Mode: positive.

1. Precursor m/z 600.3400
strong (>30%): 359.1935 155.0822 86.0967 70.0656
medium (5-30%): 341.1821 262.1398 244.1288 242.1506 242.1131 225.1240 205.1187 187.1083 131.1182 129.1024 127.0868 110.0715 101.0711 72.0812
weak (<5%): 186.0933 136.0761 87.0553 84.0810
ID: Formula candidates: C31H46N5O7+ (98% of fragment height). Fragments with one fitting formula: 155.0822 C7H11N2O2+, 131.1182 C6H15N2O+, 127.0868 C6H11N2O+, 110.0715 C5H8N3+, 101.0711 C4H9N2O+, 86.0967 C5H12N+, 72.0812 C4H10N+, 70.0656 C4H8N+. Possible markers: 110.0715 (histidine immonium), 86.0967 (leucine or isoleucine immonium), 70.0656 (proline immonium). Retention time: 2.1 min.

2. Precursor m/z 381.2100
strong (>30%): 381.2121 [C16H30N4NaO5+ (precursor)] 282.1427 [C11H21N3NaO4+ (C5H9NO lost)] 268.1272 [C10H19N3NaO4+] 173.1290 [C8H17N2O2+] 110.0715 [C5H8N3+] 86.0967 [C5H12N+] 72.0813 [C4H10N+] 70.0656 [C4H8N+]
medium (5-30%): 251.1507 [C12H19N4O2+] 223.1566 [C11H19N4O+] 201.1236 [C9H17N2O3+] 178.1338 [C10H16N3+] 169.0587 [C5H10N2NaO3+] 136.0762 [C8H10NO+] 129.1024 120.0810 [C8H10N+] 87.0557 [C3H7N2O+] 84.0811 [C5H10N+] 84.0448 [C4H6NO+] 60.0449 [C2H6NO+]
weak (<5%): 170.0609 74.0605 [C3H8NO+]
ID: Likely formula C16H30N4O5 ([M+Na]+, ion C16H30N4NaO5+). Retention time: 2.2 min.
Chance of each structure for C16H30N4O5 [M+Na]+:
- Ile-Gln-Val, CCC(C)C(N)C(=O)NC(CCC(N)=O)C(=O)NC(C(=O)O)C(C)C (15%)
- Leu-Gln-Val, CC(C)CC(N)C(=O)NC(CCC(N)=O)C(=O)NC(C(=O)O)C(C)C (3%)
- not listed (82%)

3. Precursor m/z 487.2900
strong (>30%): 214.1189 [C9H16N3O3+] 86.0967 [C5H12N+] 72.0812 [C4H10N+] 70.0655 [C4H8N+]
medium (5-30%): 313.1858 274.1765 [C12H24N3O4+] 228.1341 [C10H18N3O3+] 215.1390 [C10H19N2O3+] 197.0920 [C9H13N2O3+] 186.1242 [C8H16N3O2+] 175.1071 169.0973 [C8H13N2O2+] 157.0972 [C7H13N2O2+] 147.1135 [C6H15N2O2+] 129.1023 118.0863 [C5H12NO2+] 110.0714 [C5H8N3+] 102.0551 [C4H8NO2+] 84.0810 [C5H10N+] 84.0446 [C4H6NO+]
weak (<5%): 183.1141 [C9H15N2O2+] 120.0811 [C8H10N+]
ID: Tentative composition C21H39N6O7+. This scan alone may not settle the call. Retention time: 2.4 min.

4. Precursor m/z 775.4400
strong (>30%): 227.1031 [C10H15N2O4+] 199.1084 [C9H15N2O3+] 86.0966 [C5H12N+] 70.0656 [C4H8N+]
medium (5-30%): 591.3155 374.1725 365.2206 218.1509 [C9H20N3O3+] 147.1131 [C6H15N2O2+] 130.0866 [C6H12NO2+] 129.1023 120.0812 [C8H10N+] 104.0526 84.0810 [C5H10N+] 72.0812 [C4H10N+]
weak (<5%): 201.1229 [C9H17N2O3+] 200.1401 [C9H18N3O2+] 169.0972 157.1335 141.1026 101.0710 84.0447 [C4H6NO+]
ID: Tentative composition C37H59N8O10+. Retention time: 2.4 min.

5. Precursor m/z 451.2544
strong (>30%): 451.2535 [C20H36N4NaO6+ (precursor)] 338.1723 294.1425 [C12H21N3NaO4+] 86.0966 [C5H12N+] 72.0812 [C4H10N+] 70.0656 [C4H8N+]
medium (5-30%): 407.2279 339.1677 241.1160 [C9H18N2NaO4+] 215.1392 [C10H19N2O3+] 197.0901 [C7H14N2NaO3+] 147.1130 [C6H15N2O2+] 138.0528 [C5H9NNaO2+] 136.0758 [C8H10NO+] 130.0868 [C6H12NO2+] 129.1025 120.0810 [C8H10N+] 110.0714 [C5H8N3+] 102.0550 [C4H8NO2+] 84.0810 [C5H10N+] 84.0446 [C4H6NO+] 74.0604 [C3H8NO+]
ID: Tentative composition C20H36N4NaO6+. Retention time: 2.5 min.

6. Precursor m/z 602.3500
strong (>30%): 271.1403 172.0719 [C6H10N3O3+] 86.0967 [C5H12N+] 72.0812 [C4H10N+] 70.0656 [C4H8N+]
medium (5-30%): 384.2255 [C17H30N5O5+] 254.1144 228.1359 227.1762 [C12H23N2O2+] 212.1033 [C9H14N3O3+] 201.1232 [C9H17N2O3+] 200.1393 [C9H18N3O2+] 199.1808 [C11H23N2O+] 171.1131 [C8H15N2O2+] 144.0768 [C5H10N3O2+] 143.1179 [C7H15N2O+] 129.1023 110.0714 [C5H8N3+] 102.0553 [C4H8NO2+] 101.0710 [C4H9N2O+] 84.0811 [C5H10N+] 84.0447 [C4H6NO+]
ID: Tentative composition C26H48N7O9+. Retention time: 2.6 min.

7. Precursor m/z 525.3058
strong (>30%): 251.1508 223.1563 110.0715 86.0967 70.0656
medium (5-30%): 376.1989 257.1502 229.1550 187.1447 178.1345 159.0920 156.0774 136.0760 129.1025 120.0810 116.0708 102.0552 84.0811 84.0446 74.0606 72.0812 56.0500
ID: Fragments with one fitting formula: 159.0920 C10H11N2+, 136.0760 C8H10NO+, 120.0810 C8H10N+, 116.0708 C5H10NO2+, 110.0715 C5H8N3+, 102.0552 C4H8NO2+, 86.0967 C5H12N+, 84.0811 C5H10N+, 84.0446 C4H6NO+, 74.0606 C3H8NO+, 72.0812 C4H10N+, 70.0656 C4H8N+, 56.0500 C3H6N+. Possible markers: 136.0760 (tyrosine immonium), 120.0810 (phenylalanine immonium), 110.0715 (histidine immonium). Retention time: 2.7 min.

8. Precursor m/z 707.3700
strong (>30%): 129.1025 86.0968 [C5H12N+] 70.0656 [C4H8N+]
medium (5-30%): 707.3658 [C30H52N8NaO10+ (precursor)] 284.1975 [C14H26N3O3+] 235.1077 [C12H15N2O3+] 227.1763 [C12H23N2O2+] 207.1131 [C11H15N2O2+] 201.1239 [C9H17N2O3+] 199.1816 [C11H23N2O+] 147.1131 [C6H15N2O2+] 136.0759 [C8H10NO+] 130.0864 [C6H12NO2+] 120.0809 [C8H10N+] 110.0717 [C5H8N3+] 84.0810 [C5H10N+] 84.0449 [C4H6NO+] 72.0812 [C4H10N+]
weak (<5%): 227.1041 226.1192 [C10H16N3O3+] 116.0708 [C5H10NO2+] 101.0711 [C4H9N2O+]
ID: Tentative composition C30H52N8NaO10+. Another ion of the same compound would help confirm this. Retention time: 2.8 min.

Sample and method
Sample origin: Mus musculus
Acquired on: Q Exactive
Preparation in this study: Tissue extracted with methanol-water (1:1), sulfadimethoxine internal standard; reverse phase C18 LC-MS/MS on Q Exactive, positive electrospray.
Sample: method: reverse phase C18, positive ESI, Q Exactive; material: colon; extract: methanol-water (1:1)
Data set: ABX 3D Mouse Plates 1-16
